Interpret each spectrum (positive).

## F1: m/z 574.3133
strong (>30%): 389.3039 [C25H41O3+] 184.0730 [C5H15NO4P+] 104.1073 [C5H14NO+] 88.0394 [C3H6NO2+] 81.0702 [C6H9+]
medium (5-30%): 93.0698 [C7H9+] 91.0546 [C7H7+] 67.0546 [C5H7+] 121.1014 [C9H13+] 155.0104 [C3H8O5P+] 107.0858 [C8H11+] 105.0699 [C8H9+] 106.0498 [C3H8NO3+] 98.9840 [H4O4P+]
Interpretation: Tentatively the lipid LPS 22:4 (C28H48NO9P, [M+H]+). This scan alone may not settle the call. RT = 393 s

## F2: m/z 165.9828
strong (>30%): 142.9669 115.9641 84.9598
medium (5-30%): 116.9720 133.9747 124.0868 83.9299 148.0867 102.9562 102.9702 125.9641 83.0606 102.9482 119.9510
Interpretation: Likely inorganic or metal-containing ion. RT = 395 s

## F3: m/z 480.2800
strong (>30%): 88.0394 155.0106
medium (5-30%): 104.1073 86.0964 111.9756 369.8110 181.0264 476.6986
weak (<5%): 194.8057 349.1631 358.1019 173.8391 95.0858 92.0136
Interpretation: Small ions: 104.1073 C5H14NO+, 88.0394 C3H6NO2+, 86.0964 C5H12N+. RT = 392 s

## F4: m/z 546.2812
strong (>30%): 88.0394 [C3H6NO2+] 106.0500 [C3H8NO3+] 459.2470 207.9979 361.2741 [C23H37O3+] 339.2899 [C21H39O3+] 119.0856 [C9H11+] 95.0856 [C7H11+] 203.1797 [C15H23+]
medium (5-30%): 120.9660 81.0699 [C6H9+] 98.9839 [H4O4P+] 67.0546 [C5H7+] 60.0447 [C2H6NO+]
Interpretation: Tentatively the lipid LPS 20:4 (C26H44NO9P, [M+H]+). RT = 395 s

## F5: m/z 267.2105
strong (>30%): 267.2104 [C20H27+ precursor] 183.1169 [C14H15+ (C6H12 lost)] 220.9064
medium (5-30%): 141.0699 [C11H9+] 197.1327 [C15H17+ (C5H10 lost)] 169.1012 [C13H13+ (C7H14 lost)] 202.8956 244.9818 129.0701 [C10H9+] 155.0854 [C12H11+] 211.1478 [C16H19+ (C4H8 lost)] 225.1639 [C17H21+ (C3H6 lost)] 81.0701 [C6H9+] 220.8853
Interpretation: Tentative composition C20H27+. RT = 392 s

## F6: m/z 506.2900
strong (>30%): 88.0394 [C3H6NO2+]
medium (5-30%): 155.0102 [C3H8O5P+] 104.1072 [C5H14NO+] 86.0969 [C5H12N+] 265.2535 [C18H33O+] 365.3039 [C23H41O3+]
weak (<5%): 98.9845 81.0701 125.0001 95.0856 69.0702 67.0549
Interpretation: Tentatively the lipid LPS O-18:3 (C24H44NO8P, [M+H]+). RT = 394 s

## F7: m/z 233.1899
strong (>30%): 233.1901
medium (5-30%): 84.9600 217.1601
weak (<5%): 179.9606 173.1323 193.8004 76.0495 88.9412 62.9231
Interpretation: Ion formula C16H25O+; adduct and structure open. This scan alone may not settle the call. RT = 391 s

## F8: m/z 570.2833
strong (>30%): 104.1069 [C5H14NO+] 88.0394 [C3H6NO2+] 106.0501 [C3H8NO3+]
medium (5-30%): 511.2818 [C27H44O7P+ (CHNO2 lost)] 98.9843 [H4O4P+] 91.0546 [C7H7+] 93.0702 [C7H9+] 81.0705 [C6H9+] 86.0967 [C5H12N+] 385.2758 79.0548 [C6H7+] 105.0704 [C8H9+] 119.0859 [C9H11+] 95.0857 [C7H11+]
Interpretation: Probably LPS 22:6, C28H44NO9P, as [M+H]+. RT = 393 s

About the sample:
Sample origin: Mus musculus
Acquired on: Q Exactive
Preparation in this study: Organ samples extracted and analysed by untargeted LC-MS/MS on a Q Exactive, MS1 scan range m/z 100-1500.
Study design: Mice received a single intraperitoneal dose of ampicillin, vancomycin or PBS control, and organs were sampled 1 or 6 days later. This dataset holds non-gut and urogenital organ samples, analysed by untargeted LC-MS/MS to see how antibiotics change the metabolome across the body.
This injection: material: lung; sex: female
Title: ABX 3D Mouse Plates 22-28
